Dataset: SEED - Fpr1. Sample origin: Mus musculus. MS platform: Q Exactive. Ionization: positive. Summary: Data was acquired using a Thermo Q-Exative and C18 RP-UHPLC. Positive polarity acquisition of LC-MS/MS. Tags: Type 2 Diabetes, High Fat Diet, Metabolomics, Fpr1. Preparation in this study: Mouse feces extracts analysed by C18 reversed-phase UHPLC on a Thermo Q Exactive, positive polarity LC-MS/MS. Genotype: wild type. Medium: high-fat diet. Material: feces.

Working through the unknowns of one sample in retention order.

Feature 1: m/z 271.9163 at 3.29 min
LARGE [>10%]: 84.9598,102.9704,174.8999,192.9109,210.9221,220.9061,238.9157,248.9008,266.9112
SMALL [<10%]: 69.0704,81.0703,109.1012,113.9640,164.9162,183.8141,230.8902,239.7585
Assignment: Reads as inorganic or metal-containing ion. (p = 0.80)

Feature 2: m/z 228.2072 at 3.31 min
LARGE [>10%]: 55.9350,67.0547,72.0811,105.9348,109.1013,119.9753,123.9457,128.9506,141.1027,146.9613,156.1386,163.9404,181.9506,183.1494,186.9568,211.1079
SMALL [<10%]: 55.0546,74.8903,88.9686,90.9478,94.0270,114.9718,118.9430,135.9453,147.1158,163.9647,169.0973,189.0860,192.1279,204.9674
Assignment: Ion formula probably C12H26N3O+. This scan alone may not settle the call. Some main peaks are unassigned, so the spectrum may be mixed.

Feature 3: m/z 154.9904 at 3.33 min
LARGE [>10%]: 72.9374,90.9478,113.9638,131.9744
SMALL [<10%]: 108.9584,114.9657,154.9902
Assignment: Reads as inorganic or metal-containing ion. (p = 0.80)

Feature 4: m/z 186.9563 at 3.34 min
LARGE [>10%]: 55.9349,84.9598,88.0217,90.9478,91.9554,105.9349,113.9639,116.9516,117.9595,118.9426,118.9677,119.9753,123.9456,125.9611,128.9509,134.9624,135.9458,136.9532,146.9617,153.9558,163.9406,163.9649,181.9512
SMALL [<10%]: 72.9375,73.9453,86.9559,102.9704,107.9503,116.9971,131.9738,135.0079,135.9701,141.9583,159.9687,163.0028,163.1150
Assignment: Reads as inorganic or metal-containing ion. (p = 0.80)

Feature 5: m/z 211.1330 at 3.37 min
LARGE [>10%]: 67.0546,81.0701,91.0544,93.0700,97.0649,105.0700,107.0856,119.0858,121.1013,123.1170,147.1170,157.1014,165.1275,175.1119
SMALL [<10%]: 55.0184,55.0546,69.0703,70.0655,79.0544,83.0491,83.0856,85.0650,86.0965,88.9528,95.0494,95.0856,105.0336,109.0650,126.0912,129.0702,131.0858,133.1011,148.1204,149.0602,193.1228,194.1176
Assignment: Tentatively the lipid FA 12:2;O2 (C12H20O4, [M+H-H2O]+). (p = 0.50)

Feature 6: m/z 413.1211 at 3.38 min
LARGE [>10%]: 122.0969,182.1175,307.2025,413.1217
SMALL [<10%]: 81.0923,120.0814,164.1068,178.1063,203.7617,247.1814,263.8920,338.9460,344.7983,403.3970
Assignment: Not annotated.

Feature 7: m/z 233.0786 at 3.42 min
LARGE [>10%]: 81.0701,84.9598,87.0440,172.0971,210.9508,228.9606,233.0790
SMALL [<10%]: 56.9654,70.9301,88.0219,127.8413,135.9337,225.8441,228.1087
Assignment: Ion formula probably C11H14NaO4+. This scan alone may not settle the call.

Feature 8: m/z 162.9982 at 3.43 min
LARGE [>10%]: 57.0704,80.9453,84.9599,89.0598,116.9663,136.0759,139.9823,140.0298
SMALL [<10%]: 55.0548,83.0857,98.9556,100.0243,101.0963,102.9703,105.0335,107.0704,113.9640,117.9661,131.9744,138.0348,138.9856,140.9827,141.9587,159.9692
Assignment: Reads as inorganic or metal-containing ion. (p = 0.80)

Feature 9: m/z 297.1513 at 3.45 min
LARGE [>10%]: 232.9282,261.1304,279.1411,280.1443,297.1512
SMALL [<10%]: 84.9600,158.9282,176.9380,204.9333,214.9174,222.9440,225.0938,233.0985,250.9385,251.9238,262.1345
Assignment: Formula candidates: C16H25O3S+ (43% of fragment height). If right, neutral C16H24O3S, [M+H]+. Under C16H25O3S+: fragment formulas: 279.1411 C16H23O2S+, 261.1304 C16H21OS+. Mass differences fit H2O to 279.1411, 2 H2O to 261.1304.

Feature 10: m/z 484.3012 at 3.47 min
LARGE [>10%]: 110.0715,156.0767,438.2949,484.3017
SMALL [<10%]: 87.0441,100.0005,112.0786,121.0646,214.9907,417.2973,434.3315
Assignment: Ion C24H42N3O7+, likely [M+H]+ of C24H41N3O7; structure open. Likely class: Carboxylic acids and derivatives. (p = 0.79).
Possible structures for C24H41N3O7 [M+H]+ (probability): 0.11 CC(CCCCCCCCCC(=O)NC(Cc1cnc[nH]1)C(=O)O)OC1OC(C)C(O)CC1O (in silico); 0.89 other

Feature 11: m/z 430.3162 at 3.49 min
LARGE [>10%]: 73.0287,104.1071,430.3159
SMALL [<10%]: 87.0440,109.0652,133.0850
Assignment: Formula candidates: C23H44NO6+ (89% of fragment height). Under C23H44NO6+: peaks explained: 104.1071 C5H14NO+, 73.0287 C3H5O2+.

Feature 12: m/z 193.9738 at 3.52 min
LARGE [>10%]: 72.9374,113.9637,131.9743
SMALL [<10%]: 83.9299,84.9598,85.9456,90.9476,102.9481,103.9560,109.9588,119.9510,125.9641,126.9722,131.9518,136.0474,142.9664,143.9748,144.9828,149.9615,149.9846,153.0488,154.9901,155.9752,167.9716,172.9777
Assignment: Reads as inorganic or metal-containing ion. (p = 0.80)

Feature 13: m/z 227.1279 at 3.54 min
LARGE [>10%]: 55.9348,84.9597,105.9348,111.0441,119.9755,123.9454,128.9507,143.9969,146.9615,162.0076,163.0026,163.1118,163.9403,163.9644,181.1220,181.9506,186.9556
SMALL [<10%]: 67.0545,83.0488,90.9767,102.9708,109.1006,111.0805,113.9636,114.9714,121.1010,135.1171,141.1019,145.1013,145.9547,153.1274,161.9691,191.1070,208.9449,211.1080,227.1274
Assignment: The ion is C12H19O4+. This scan alone may not settle the call. Some main peaks are unassigned, so the spectrum may be mixed.

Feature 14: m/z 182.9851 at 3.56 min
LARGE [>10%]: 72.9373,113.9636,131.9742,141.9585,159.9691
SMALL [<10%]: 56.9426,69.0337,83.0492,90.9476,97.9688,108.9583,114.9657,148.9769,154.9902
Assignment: Reads as inorganic or metal-containing ion. (p = 0.80)

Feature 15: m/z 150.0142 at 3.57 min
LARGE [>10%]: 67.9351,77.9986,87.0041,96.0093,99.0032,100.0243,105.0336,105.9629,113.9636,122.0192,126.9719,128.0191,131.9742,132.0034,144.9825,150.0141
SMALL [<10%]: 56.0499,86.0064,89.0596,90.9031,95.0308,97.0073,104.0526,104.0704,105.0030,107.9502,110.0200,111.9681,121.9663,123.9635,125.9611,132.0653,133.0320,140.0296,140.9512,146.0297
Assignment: Mass differences fit H2O to 132.0034, CO to 122.0192.
